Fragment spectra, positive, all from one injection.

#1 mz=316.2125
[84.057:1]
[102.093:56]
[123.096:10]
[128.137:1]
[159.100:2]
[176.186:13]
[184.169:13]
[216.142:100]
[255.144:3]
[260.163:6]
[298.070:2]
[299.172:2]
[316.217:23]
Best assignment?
Composition C16H30NO5+; not identified further. This scan alone may not settle the call. Some main peaks are unassigned, so the spectrum may be mixed. It comes off at 186 s.

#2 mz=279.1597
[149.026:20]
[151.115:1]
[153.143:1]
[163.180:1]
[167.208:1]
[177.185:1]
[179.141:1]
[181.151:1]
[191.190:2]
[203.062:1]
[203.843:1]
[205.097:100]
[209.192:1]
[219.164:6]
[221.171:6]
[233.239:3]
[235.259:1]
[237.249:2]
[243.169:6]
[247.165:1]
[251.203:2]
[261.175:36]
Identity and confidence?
Composition C16H23O4+; not identified further. This scan alone may not settle the call. Some main peaks are unassigned, so the spectrum may be mixed. It comes off at 187 s.

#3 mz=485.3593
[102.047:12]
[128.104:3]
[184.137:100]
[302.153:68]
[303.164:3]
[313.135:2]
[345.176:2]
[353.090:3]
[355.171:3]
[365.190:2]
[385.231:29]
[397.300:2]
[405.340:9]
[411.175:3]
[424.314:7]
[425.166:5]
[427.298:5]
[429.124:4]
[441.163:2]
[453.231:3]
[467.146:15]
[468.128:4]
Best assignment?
Composition C26H49N2O6+; not identified further. This scan alone may not settle the call. Some main peaks are unassigned, so the spectrum may be mixed. It comes off at 188 s.

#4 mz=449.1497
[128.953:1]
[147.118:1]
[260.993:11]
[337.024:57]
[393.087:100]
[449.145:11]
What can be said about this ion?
Mass differences fit C4H8 to 393.087. Tentative formulas, best first: C20H25N4O6S+ (95% of fragment height). It comes off at 189 s.

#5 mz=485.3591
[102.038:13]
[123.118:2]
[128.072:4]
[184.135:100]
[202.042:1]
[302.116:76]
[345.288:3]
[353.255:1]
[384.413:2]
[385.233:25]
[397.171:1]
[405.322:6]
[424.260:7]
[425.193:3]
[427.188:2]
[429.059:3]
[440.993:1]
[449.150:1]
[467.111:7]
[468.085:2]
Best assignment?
Likely formula C26H48N2O6 ([M+H]+, ion C26H49N2O6+). This scan alone may not settle the call. (p = 0.92). It comes off at 196 s.
Peaks: m/z 184.135 C10H18NO2+; m/z 385.233 C19H33N2O6+; m/z 405.322 C22H45O6+ (loss of C4H4N2)
Ranked candidates for C26H48N2O6 [M+H]+: CC1(C)CC(OC(=O)CCC(=O)OC2CC(C)(C)N(CCO)C(C)(C)C2)CC(C)(C)N1CCO (44%); CCON1C(C)(C)CC(OC(=O)CCC(=O)OC2CC(C)(C)N(OCC)C(C)(C)C2)CC1(C)C (5%); not listed (51%)

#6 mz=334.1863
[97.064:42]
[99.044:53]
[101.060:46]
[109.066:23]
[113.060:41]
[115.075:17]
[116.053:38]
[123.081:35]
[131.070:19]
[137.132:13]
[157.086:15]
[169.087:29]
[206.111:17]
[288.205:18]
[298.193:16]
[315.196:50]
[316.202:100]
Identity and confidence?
Likely formula C15H24O7 ([M+NH4]+, ion C15H28NO7+). This scan alone may not settle the call. (p = 0.75). It comes off at 202 s.
Peaks: m/z 97.064 C6H9O+; m/z 99.044 C5H7O2+; m/z 101.060 C5H9O2+; m/z 109.066 C7H9O+; m/z 113.060 C6H9O2+; m/z 115.075 C6H11O2+; m/z 123.081 C8H11O+; m/z 131.070 C6H11O3+; m/z 137.132 C10H17+; m/z 157.086 C8H13O3+; m/z 169.087 C9H13O3+

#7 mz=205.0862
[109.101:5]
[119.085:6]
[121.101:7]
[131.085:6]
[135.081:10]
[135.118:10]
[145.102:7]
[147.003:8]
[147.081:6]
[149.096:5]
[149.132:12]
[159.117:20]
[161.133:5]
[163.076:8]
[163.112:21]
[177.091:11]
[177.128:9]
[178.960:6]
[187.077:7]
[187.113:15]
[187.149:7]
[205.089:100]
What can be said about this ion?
Ion formula probably C12H13O3+. This scan alone may not settle the call. It comes off at 203 s.

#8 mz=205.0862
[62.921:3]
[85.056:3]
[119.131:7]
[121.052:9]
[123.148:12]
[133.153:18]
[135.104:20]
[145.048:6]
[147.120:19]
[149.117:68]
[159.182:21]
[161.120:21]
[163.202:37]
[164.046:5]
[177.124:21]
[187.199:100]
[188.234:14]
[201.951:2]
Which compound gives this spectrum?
Ion formula probably C12H13O3+. This scan alone may not settle the call. Some main peaks are unassigned, so the spectrum may be mixed. It comes off at 204 s.

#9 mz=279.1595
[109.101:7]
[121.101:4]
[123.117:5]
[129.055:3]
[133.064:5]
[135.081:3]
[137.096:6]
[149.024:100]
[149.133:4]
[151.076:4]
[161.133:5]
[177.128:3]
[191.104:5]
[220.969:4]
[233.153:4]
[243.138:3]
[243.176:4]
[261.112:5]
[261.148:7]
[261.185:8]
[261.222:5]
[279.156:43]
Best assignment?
Likely formula C16H22O4 ([M+H]+, ion C16H23O4+). (p = 1.00). It comes off at 207 s.
Peaks: m/z 109.101 C8H13+; m/z 123.117 C9H15+; m/z 133.064 C9H9O+; m/z 137.096 C9H13O+; m/z 149.024 C8H5O3+; m/z 151.076 C9H11O2+; m/z 161.133 C12H17+; m/z 279.156 precursor
Ranked candidates for C16H22O4 [M+H]+: Dibutyl phthalate, CCCCOC(=O)c1ccccc1C(=O)OCCCC (17%); Diisobutyl phthalate, CC(C)COC(=O)c1ccccc1C(=O)OCC(C)C (5%); bis(prop-1-ynyl) decanedioate, CC#COC(=O)CCCCCCCCC(=O)OC#CC (4%); not listed (74%)

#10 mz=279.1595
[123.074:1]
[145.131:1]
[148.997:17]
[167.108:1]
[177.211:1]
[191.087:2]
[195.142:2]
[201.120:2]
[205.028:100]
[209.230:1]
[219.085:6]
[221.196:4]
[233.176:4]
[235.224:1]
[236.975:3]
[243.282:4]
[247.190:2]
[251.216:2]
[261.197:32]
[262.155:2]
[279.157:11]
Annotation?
Composition C16H23O4+; not identified further. This scan alone may not settle the call. Some main peaks are unassigned, so the spectrum may be mixed. It comes off at 207 s.

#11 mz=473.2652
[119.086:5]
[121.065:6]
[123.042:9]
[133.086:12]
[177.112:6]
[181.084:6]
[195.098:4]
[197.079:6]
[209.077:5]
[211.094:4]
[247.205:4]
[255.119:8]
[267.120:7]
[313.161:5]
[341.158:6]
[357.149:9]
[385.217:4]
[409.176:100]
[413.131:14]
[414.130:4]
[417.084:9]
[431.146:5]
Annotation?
By mass alone: 133.086 C6H13O3+, 121.065 C8H9O+. It comes off at 208 s.

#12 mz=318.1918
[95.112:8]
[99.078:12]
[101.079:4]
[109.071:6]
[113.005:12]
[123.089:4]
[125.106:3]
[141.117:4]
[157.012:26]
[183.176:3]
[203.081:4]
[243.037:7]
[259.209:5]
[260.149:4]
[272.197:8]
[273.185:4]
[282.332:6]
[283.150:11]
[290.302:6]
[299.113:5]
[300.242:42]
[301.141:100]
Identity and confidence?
Ion formula probably C15H28NO6+. This scan alone may not settle the call. Some main peaks are unassigned, so the spectrum may be mixed. It comes off at 212 s.

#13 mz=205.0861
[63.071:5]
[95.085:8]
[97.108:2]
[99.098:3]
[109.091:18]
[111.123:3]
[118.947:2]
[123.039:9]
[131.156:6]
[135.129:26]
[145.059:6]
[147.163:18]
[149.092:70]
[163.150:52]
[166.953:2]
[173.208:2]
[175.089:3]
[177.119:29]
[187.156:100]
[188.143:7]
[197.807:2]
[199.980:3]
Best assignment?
Ion formula probably C12H13O3+. This scan alone may not settle the call. Some main peaks are unassigned, so the spectrum may be mixed. It comes off at 214 s.

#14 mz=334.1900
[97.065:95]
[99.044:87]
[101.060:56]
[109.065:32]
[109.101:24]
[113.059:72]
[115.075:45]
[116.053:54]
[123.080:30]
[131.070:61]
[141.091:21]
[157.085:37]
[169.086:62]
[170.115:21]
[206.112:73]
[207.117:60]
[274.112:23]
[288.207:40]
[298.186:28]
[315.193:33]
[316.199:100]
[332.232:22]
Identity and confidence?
By mass alone: 141.091 C8H13O2+, 131.070 C6H11O3+, 123.080 C8H11O+, 109.065 C7H9O+, 101.060 C5H9O2+, 99.044 C5H7O2+, 97.065 C6H9O+. It comes off at 215 s.

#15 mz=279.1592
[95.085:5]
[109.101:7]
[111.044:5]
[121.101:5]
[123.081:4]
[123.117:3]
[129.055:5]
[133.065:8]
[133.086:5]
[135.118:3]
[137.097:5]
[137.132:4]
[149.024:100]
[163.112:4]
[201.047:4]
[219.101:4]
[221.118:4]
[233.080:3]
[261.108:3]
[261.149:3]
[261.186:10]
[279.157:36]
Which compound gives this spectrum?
Likely formula C16H22O4 ([M+H]+, ion C16H23O4+). (p = 0.85). It comes off at 217 s.
Peaks: m/z 95.085 C7H11+; m/z 109.101 C8H13+; m/z 111.044 C6H7O2+; m/z 121.101 C9H13+; m/z 129.055 C6H9O3+; m/z 133.065 C9H9O+; m/z 137.097 C9H13O+; m/z 149.024 C8H5O3+; m/z 279.157 precursor
Ranked candidates for C16H22O4 [M+H]+: Dibutyl phthalate, CCCCOC(=O)c1ccccc1C(=O)OCCCC (27%); Diisobutyl phthalate, CC(C)COC(=O)c1ccccc1C(=O)OCC(C)C (10%); MEHP, CCCCC(CC)COC(=O)c1ccccc1C(=O)O (4%); Octyl hydrogen phthalate, CCCCCCCCOC(=O)c1ccccc1C(=O)O (3%); di-sec-butyl phthalate, CCC(C)OC(=O)c1ccccc1C(=O)OC(C)CC (3%); not listed (53%)

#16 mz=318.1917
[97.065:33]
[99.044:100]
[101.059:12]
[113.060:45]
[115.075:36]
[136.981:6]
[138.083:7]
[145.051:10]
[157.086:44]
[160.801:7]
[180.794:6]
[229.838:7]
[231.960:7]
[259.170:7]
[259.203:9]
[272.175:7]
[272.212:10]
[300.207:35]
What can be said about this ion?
Likely formula C15H24O6 ([M+NH4]+, ion C15H28NO6+). (p = 0.88). It comes off at 222 s.
Peaks: m/z 97.065 C6H9O+; m/z 99.044 C5H7O2+; m/z 101.059 C5H9O2+; m/z 113.060 C6H9O2+; m/z 115.075 C6H11O2+; m/z 157.086 C8H13O3+

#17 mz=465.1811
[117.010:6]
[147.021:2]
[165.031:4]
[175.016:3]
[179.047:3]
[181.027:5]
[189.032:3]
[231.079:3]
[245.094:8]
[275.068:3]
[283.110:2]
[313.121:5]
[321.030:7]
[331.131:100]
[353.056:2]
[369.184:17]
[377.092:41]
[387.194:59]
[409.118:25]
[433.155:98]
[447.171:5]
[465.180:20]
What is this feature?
Mass differences fit CH4O to 433.155, C4H8 to 409.118. Tentative formulas, best first: C20H35O8P2+ (100% of fragment height). It comes off at 227 s.

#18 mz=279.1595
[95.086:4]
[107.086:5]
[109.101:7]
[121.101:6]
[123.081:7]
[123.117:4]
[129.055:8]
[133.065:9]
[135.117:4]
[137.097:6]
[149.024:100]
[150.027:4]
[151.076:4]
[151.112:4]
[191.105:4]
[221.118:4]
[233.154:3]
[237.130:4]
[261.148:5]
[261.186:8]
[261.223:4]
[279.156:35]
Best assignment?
Likely formula C16H22O4 ([M+H]+, ion C16H23O4+). (p = 1.00). It comes off at 227 s.
Peaks: m/z 95.086 C7H11+; m/z 107.086 C8H11+; m/z 109.101 C8H13+; m/z 121.101 C9H13+; m/z 123.081 C8H11O+; m/z 129.055 C6H9O3+; m/z 133.065 C9H9O+; m/z 137.097 C9H13O+; m/z 149.024 C8H5O3+; m/z 151.112 C10H15O+; m/z 261.148 C16H21O3+ (loss of H2O)
Ranked candidates for C16H22O4 [M+H]+: Dibutyl phthalate, CCCCOC(=O)c1ccccc1C(=O)OCCCC (17%); Diisobutyl phthalate, CC(C)COC(=O)c1ccccc1C(=O)OCC(C)C (6%); Octyl hydrogen phthalate, CCCCCCCCOC(=O)c1ccccc1C(=O)O (5%); not listed (72%)

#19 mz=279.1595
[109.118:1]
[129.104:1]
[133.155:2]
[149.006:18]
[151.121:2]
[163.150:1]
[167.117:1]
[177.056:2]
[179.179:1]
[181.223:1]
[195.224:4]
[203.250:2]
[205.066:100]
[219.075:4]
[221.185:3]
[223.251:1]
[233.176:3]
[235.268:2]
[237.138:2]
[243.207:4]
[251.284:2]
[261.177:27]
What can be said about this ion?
Composition C16H23O4+; not identified further. This scan alone may not settle the call. Some main peaks are unassigned, so the spectrum may be mixed. It comes off at 228 s.

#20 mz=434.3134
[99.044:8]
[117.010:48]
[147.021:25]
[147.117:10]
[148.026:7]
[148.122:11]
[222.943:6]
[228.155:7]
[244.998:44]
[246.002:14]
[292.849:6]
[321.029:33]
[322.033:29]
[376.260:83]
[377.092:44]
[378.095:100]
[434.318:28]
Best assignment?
By mass alone: 147.117 C11H15+, 99.044 C5H7O2+. It comes off at 230 s.

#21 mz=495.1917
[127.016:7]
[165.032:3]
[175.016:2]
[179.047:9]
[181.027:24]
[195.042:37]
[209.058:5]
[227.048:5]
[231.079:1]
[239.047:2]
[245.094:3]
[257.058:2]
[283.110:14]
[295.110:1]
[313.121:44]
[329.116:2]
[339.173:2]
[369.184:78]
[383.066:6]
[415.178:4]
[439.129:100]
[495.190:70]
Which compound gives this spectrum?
Mass differences fit C4H8 to 439.129. Tentative formulas, best first: C21H37O9P2+ (97% of fragment height). Top candidate: [M+H]+ of C21H36O9P2. If C21H37O9P2+: fragment formulas: 439.129 C17H29O9P2+, 383.066 C13H21O9P2+, 369.184 C19H30O5P+, 313.121 C15H22O5P+, 283.110 C14H20O4P+, 227.048 C10H12O4P+, 209.058 C7H14O5P+, 195.042 C6H12O5P+, 181.027 C5H10O5P+, 179.047 C6H12O4P+, 127.016 C2H8O4P+. It comes off at 231 s.

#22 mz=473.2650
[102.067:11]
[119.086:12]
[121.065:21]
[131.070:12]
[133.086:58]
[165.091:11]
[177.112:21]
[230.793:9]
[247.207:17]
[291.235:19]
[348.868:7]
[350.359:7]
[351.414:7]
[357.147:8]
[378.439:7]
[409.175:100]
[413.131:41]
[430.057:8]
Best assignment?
By mass alone: 133.086 C6H13O3+, 131.070 C6H11O3+, 121.065 C8H9O+, 119.086 C9H11+. It comes off at 233 s.

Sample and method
Mass spectrometer: LTQ Velos ETD
This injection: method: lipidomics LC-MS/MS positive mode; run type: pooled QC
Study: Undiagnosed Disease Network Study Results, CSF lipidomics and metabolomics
